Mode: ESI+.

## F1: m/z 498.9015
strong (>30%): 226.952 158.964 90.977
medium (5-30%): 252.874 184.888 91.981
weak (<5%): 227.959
Likely salt cluster ion: C7H3O10F6Na6+. Estimated probability 0.96. Eluted at 572 s.

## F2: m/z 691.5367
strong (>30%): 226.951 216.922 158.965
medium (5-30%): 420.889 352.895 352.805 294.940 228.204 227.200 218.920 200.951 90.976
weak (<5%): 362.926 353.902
Reads as inorganic or metal-containing ion. Estimated probability 0.80. Eluted at 588 s.

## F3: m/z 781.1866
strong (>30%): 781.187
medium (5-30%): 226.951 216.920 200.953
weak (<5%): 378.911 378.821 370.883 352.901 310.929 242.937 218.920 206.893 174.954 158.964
Reads as siloxane background ion. This scan alone may not settle the call. Estimated probability 0.93. Eluted at 589 s.

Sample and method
Source given for the study: Marine Sediment
Instrument: impact
This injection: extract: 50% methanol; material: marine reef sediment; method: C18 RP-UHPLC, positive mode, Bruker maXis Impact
Study: SEED Sediment Samples Dec 2018
Keywords: Marine Sediment, Reef, Soil
MassIVE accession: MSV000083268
